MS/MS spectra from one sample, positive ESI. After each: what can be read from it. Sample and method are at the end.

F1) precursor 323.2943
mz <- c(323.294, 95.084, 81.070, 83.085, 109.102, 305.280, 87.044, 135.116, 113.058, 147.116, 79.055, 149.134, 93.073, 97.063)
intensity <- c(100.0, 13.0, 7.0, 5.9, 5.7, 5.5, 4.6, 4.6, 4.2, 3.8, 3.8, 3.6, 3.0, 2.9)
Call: The ion is C21H39O2+. Retention time: 351 s.

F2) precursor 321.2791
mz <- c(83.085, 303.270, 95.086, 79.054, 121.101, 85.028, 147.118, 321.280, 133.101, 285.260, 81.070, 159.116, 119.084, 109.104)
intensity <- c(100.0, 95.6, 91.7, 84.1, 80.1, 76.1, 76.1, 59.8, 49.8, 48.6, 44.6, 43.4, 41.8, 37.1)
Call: C21H37O2+; most likely C21H36O2 as [M+H]+. No structure assigned. Retention time: 365 s.
Candidates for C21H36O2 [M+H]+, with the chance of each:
  pregnanediol, CC(O)C1CCC2C3CCC4CC(O)CCC4(C)C3CCC12C: 20%
  1-hydroxyhenicosa-2,5,12-trien-4-one, CCCCCCCCC=CCCCCCC=CC(=O)C=CCO: 9%
  henicosa-12,15-diene-2,4-dione, CCCCCC=CCC=CCCCCCCCC(=O)CC(C)=O: 7%
  bolasterone m, CC1CC2CC(O)CCC2(C)C2CCC3(C)C(CCC3(C)O)C12: 6%
  none of these: 58%
Assigned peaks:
  79.054 C6H7+
  81.070 C6H9+
  83.085 C6H11+
  85.028 C4H5O2+
  95.086 C7H11+
  121.101 C9H13+
  133.101 C10H13+
  159.116 C12H15+
  321.280 C21H37O2+ (precursor)

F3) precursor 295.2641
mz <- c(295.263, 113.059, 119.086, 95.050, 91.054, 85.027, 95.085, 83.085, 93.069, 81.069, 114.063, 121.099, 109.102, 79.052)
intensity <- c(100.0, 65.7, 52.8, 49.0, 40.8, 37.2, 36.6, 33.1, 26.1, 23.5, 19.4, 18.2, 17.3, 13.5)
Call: Best ion formula, uncertain: C19H35O2+. Retention time: 371 s.
Assigned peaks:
  81.069 C6H9+
  83.085 C6H11+
  91.054 C7H7+
  93.069 C7H9+
  95.085 C7H11+
  109.102 C8H13+
  113.059 C6H9O2+
  119.086 C9H11+
  295.263 C19H35O2+ (precursor)

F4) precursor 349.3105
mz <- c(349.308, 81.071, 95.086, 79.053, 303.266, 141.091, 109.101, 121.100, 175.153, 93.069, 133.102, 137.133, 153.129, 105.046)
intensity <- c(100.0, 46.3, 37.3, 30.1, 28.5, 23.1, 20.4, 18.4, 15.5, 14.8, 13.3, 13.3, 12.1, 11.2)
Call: Best ion formula, uncertain: C23H41O2+. Retention time: 377 s.

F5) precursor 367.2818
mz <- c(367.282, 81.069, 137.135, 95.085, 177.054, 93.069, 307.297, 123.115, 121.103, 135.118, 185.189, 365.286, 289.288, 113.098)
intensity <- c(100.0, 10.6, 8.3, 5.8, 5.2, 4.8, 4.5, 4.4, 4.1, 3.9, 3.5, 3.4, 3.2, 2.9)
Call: The ion is C20H40NaO4+. Another ion of the same compound would help confirm this. Retention time: 382 s.

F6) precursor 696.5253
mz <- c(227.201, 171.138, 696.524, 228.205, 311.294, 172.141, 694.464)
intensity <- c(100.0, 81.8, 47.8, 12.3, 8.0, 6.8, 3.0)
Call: Tentatively CCCCCCCCCCCC(=O)OCCOCCOCCOCCOCCOCCOCCOCCOC(=O)CCCCCCC or a related isomer (C36H70O11, [M+NH4]+). Class: Fatty Acyls. Retention time: 387 s.
Candidates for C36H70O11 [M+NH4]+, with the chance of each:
  CCCCCCCCCCCC(=O)OCCOCCOCCOCCOCCOCCOCCOCCOC(=O)CCCCCCC: 57%
  CCCCCCCCCCCC(=O)OCCOCCOCCOCCOCCOCCOCCOCCOC(=O)C(CC)CCCC: 13%
  none of these: 30%
Assigned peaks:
  171.138 C10H19O2+
  227.201 C14H27O2+
  311.294 C20H39O2+
  696.524 C36H74NO11+ (precursor)

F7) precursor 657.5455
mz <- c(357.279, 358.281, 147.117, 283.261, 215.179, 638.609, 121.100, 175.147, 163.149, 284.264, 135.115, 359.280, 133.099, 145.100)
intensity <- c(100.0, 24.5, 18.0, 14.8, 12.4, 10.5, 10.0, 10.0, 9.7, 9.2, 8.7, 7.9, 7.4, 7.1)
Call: Best ion formula, uncertain: C42H73O5+. Another ion of the same compound would help confirm this. Retention time: 453 s.
Assigned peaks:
  145.100 C11H13+
  147.117 C11H15+
  163.149 C12H19+
  175.147 C13H19+
  215.179 C16H23+
  357.279 C24H37O2+
  359.280 C20H39O5+

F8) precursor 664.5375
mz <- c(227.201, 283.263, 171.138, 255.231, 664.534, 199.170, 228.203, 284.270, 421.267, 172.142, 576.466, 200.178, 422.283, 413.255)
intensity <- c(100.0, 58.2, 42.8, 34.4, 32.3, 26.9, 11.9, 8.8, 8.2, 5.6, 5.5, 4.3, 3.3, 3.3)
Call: Tentatively CCCCCCCCCCCCCCCC(=O)OCCOCCOCCOCCOCCOCCOC(=O)CCCCCCC or a related isomer (C36H70O9, [M+NH4]+). Retention time: 468 s.
Candidates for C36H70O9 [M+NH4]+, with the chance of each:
  CCCCCCCCCCCCCCCC(=O)OCCOCCOCCOCCOCCOCCOC(=O)CCCCCCC: 29%
  CCCCCCCCCCCC(=O)OCCOCCOCCOCCOCCOCCOC(=O)CCCCCCCCCCC: 28%
  CCCCCCCCCCCCCC(=O)OCCOCCOCCOCCOCCOCCOC(=O)CCCCCCCCC (in silico): 4%
  none of these: 39%
Assigned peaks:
  171.138 C10H19O2+
  199.170 C12H23O2+
  227.201 C14H27O2+
  255.231 C16H31O2+
  283.263 C18H35O2+
  664.534 C36H74NO9+ (precursor)

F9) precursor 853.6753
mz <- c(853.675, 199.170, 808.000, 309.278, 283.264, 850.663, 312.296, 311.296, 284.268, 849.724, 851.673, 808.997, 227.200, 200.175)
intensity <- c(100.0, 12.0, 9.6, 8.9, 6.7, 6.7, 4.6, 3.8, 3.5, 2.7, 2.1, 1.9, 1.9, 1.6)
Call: The ion is C48H94NaO10+. Another ion of the same compound would help confirm this. Retention time: 473 s.

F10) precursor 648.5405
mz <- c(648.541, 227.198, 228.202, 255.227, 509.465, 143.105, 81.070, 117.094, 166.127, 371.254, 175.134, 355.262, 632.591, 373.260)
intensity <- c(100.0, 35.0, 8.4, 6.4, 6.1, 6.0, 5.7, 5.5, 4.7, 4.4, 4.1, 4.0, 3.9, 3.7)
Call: Small ions: 81.070 C6H9+. Retention time: 476 s.

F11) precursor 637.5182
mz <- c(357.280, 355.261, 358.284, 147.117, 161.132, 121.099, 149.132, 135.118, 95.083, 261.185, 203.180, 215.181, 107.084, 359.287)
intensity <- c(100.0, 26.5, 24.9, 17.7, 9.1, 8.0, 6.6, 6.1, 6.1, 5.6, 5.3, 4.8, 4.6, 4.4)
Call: Tentatively CCCCCC=CCC=CCCCCCCCC(=O)OC1CCC2(C)C(CCC3C2CC(O)C2(C)C(C(C)CCC(=O)O)CCC32)C1 or a related isomer (C42H70O5, [M+H-H2O]+). Retention time: 520 s.
Candidates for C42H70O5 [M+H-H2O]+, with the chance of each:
  CCCCCC=CCC=CCCCCCCCC(=O)OC1CCC2(C)C(CCC3C2CC(O)C2(C)C(C(C)CCC(=O)O)CCC32)C1: 56%
  none of these: 44%
Assigned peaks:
  147.117 C11H15+
  149.132 C11H17+
  161.132 C12H17+
  203.180 C15H23+
  261.185 C17H25O2+
  355.261 C24H35O2+
  357.280 C24H37O2+

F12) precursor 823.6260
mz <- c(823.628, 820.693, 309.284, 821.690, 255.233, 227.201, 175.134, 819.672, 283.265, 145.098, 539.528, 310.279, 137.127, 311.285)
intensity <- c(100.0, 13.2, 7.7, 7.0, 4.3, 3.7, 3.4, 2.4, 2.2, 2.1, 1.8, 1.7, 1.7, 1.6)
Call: No confident match or formula. Retention time: 548 s.

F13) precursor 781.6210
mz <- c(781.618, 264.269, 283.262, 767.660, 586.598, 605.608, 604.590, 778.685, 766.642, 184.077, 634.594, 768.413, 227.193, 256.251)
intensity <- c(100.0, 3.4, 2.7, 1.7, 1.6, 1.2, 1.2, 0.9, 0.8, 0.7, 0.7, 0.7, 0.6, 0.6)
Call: Best ion formula, uncertain: C44H86NaO9+. A better scan would help confirm this. Retention time: 582 s.

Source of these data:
Species: Homo sapiens
MS platform: maXis
This injection: material: feces (swab extract); extract: 90% ethanol; method: RP C18 LC-MS/MS positive, maXis qTOF
Dataset: AMG 500 antibiotics 09222016
Accession: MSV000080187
